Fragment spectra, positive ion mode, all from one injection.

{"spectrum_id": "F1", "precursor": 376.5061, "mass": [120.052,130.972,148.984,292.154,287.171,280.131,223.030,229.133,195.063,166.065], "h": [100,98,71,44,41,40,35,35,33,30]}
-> Reads as inorganic or metal-containing ion. A better scan would help confirm this. Confidence 0.72. Elutes at 4.3 min.

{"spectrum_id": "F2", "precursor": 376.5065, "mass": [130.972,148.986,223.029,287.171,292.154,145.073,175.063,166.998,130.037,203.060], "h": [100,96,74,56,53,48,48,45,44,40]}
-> Reads as inorganic or metal-containing ion. A better scan would help confirm this. Confidence 0.77. Elutes at 4.4 min.

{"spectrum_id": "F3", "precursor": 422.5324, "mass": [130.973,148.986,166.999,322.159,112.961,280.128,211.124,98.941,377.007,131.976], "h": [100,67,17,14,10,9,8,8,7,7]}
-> Reads as inorganic or metal-containing ion. Confidence 0.80. Elutes at 4.5 min.

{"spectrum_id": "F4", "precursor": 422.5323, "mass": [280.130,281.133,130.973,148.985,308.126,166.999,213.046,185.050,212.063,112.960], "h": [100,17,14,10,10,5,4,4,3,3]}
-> Reads as inorganic or metal-containing ion. A better scan would help confirm this. Confidence 0.78. Elutes at 4.5 min.

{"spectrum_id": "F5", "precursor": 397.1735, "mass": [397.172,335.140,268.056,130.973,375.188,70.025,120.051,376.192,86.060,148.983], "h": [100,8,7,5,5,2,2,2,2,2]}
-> Tentative composition C20H26N2NaO5+. A better scan would help confirm this. Elutes at 4.6 min.

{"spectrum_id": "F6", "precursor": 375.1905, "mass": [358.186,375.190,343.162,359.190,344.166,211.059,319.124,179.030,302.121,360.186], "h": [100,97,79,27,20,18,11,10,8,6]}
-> Tentative composition C20H27N2O5+. Another ion of the same compound would help confirm this. Elutes at 4.6 min.

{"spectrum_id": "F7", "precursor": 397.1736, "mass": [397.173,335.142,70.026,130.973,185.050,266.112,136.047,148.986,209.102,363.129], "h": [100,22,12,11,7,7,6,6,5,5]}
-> Tentative composition C20H26N2NaO5+. A better scan would help confirm this. Elutes at 4.6 min.

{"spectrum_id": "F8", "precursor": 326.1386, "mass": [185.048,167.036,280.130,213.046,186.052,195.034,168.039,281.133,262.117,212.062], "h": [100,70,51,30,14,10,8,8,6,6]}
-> Likely formula C19H19NO4 ([M+H]+, ion C19H20NO4+). Elutes at 4.6 min.

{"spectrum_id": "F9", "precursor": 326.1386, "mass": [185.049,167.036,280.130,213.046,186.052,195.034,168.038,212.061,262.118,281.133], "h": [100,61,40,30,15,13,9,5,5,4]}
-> Likely formula C19H19NO4 ([M+H]+, ion C19H20NO4+). Elutes at 4.7 min.

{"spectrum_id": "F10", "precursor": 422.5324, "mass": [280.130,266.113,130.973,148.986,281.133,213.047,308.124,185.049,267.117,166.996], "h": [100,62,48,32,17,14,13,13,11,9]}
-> Reads as inorganic or metal-containing ion. A better scan would help confirm this. Confidence 0.78. Elutes at 4.7 min.

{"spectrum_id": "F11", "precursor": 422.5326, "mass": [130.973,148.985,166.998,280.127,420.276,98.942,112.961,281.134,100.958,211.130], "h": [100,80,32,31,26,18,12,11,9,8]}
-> Reads as inorganic or metal-containing ion. A better scan would help confirm this. Confidence 0.78. Elutes at 4.7 min.

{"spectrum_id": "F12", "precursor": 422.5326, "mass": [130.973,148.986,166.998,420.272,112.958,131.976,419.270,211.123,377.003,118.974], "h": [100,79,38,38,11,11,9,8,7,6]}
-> Reads as inorganic or metal-containing ion. Confidence 0.80. Elutes at 4.7 min.

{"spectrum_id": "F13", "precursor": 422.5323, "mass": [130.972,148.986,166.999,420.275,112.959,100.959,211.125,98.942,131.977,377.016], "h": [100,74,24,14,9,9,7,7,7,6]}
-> Reads as inorganic or metal-containing ion. Confidence 0.80. Elutes at 4.8 min.

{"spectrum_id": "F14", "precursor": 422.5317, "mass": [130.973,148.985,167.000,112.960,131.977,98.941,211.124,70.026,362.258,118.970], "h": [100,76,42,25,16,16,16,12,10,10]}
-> Reads as inorganic or metal-containing ion. Confidence 0.80. Elutes at 5.3 min.

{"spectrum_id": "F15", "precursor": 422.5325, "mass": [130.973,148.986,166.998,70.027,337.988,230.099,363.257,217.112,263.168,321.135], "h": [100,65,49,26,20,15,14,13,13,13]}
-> Reads as inorganic or metal-containing ion. A better scan would help confirm this. Confidence 0.78. Elutes at 5.4 min.

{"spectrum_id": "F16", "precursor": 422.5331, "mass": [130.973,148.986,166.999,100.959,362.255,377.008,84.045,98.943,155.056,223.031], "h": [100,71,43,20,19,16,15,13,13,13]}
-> Reads as inorganic or metal-containing ion. Confidence 0.80. Elutes at 5.4 min.

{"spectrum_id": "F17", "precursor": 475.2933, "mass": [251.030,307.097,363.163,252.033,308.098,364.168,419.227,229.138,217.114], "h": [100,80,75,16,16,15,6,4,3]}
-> Tentative composition C26H35N8O+. Another ion of the same compound would help confirm this. Much of the strong signal is not assigned to this ion. Elutes at 5.9 min.

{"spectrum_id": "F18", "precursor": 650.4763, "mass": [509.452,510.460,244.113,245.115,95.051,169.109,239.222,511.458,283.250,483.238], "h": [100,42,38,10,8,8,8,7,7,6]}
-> The ion is C34H69NO8P+. Elutes at 6.1 min.

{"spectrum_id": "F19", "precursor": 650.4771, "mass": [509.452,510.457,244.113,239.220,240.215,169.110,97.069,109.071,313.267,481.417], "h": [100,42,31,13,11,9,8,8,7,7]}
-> The ion is C34H69NO8P+. Elutes at 6.1 min.

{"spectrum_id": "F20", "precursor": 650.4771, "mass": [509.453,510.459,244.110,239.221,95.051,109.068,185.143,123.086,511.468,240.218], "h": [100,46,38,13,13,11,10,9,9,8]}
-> The ion is C34H69NO8P+. Elutes at 6.2 min.

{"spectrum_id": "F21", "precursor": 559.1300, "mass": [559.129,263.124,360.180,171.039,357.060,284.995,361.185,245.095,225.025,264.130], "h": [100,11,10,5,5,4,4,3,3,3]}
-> Tentative composition C26H25ClN6NaO3S+. A better scan would help confirm this. Confidence 0.69. Elutes at 6.2 min.
Ranked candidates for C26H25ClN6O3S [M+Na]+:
  N#CCCN(C1CCCC1)S(=O)(=O)c1ccc(Nc2ncc3c(n2)-c2ccc(Cl)cc2NC(=O)C3)cc1 (8%)
  [C-]#[N+]CCN(C1CCCC1)S(=O)(=O)c1ccc(Nc2ncc3c(n2)-c2ccc(Cl)cc2NC(=O)C3)cc1 (3%)
  none of these (89%)
Fragment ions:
  559.129: C26H25ClN6NaO3S+ precursor
  225.025: C10H10ClN2S+

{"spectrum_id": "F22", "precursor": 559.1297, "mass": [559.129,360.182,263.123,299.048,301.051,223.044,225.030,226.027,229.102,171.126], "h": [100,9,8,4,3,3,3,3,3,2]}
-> Tentative composition C26H25ClN6NaO3S+. A better scan would help confirm this. Confidence 0.69. Elutes at 6.2 min.
Ranked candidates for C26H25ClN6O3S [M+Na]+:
  N#CCCN(C1CCCC1)S(=O)(=O)c1ccc(Nc2ncc3c(n2)-c2ccc(Cl)cc2NC(=O)C3)cc1 (8%)
  [C-]#[N+]CCN(C1CCCC1)S(=O)(=O)c1ccc(Nc2ncc3c(n2)-c2ccc(Cl)cc2NC(=O)C3)cc1 (3%)
  none of these (89%)
Fragment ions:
  559.129: C26H25ClN6NaO3S+ precursor
  360.182: C21H22N5O+

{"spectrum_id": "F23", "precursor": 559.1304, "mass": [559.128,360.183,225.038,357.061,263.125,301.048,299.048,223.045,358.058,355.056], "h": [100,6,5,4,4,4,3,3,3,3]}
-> Tentative composition C26H25ClN6NaO3S+. A better scan would help confirm this. Confidence 0.69. Elutes at 6.2 min.
Ranked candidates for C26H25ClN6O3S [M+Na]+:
  N#CCCN(C1CCCC1)S(=O)(=O)c1ccc(Nc2ncc3c(n2)-c2ccc(Cl)cc2NC(=O)C3)cc1 (8%)
  [C-]#[N+]CCN(C1CCCC1)S(=O)(=O)c1ccc(Nc2ncc3c(n2)-c2ccc(Cl)cc2NC(=O)C3)cc1 (3%)
  none of these (89%)
Fragment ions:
  559.128: C26H25ClN6NaO3S+ precursor
  360.183: C23H24N2O2+•

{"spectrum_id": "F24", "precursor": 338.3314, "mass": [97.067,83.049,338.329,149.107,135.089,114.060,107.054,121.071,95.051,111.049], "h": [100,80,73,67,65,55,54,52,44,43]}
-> By mass alone: 83.049 C5H7O+. Elutes at 6.8 min.

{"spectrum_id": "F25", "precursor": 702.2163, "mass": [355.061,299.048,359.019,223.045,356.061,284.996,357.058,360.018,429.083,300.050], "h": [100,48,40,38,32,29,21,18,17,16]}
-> Formula candidates: C35H40BrF3N3O4+ 0.83. Top candidate: [M+H]+ of C35H39BrF3N3O4. Elutes at 6.9 min.

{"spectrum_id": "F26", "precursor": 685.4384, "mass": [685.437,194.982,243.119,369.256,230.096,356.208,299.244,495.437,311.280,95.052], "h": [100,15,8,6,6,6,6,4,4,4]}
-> Tentative composition C37H67O7P2+. A better scan would help confirm this. Elutes at 7.1 min.

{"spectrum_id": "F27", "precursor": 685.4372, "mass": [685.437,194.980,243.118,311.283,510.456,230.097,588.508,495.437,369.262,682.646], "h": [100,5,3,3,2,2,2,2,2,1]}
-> Tentative composition C37H67O7P2+. A better scan would help confirm this. Elutes at 7.3 min.

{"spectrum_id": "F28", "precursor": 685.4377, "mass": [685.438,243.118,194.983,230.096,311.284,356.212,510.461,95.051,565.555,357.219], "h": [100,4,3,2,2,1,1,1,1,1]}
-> Tentative composition C37H67O7P2+. A better scan would help confirm this. Elutes at 7.3 min.

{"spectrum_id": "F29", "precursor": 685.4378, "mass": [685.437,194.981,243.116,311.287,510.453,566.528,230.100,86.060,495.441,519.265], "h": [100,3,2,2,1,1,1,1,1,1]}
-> Tentative composition C37H67O7P2+. A better scan would help confirm this. Confidence 0.86. Elutes at 7.3 min.
Fragment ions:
  685.437: C37H67O7P2+ precursor
  519.265: C25H45O7P2+
  495.441: C31H59O4+
  243.116: C19H15+
  194.981: CH9O7P2+

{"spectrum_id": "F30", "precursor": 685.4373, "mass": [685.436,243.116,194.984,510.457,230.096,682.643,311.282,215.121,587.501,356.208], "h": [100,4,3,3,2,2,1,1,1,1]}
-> Tentative composition C37H67O7P2+. A better scan would help confirm this. Elutes at 7.4 min.

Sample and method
Species: Staphylococcus sp.
Instrument: impact HD
Medium: TSB
Setting: human skin isolate
Material: culture extract of skin isolate
Extract: SPE HLB, 100% MeOH elution
Project: Human Skin Microbiome Isolates
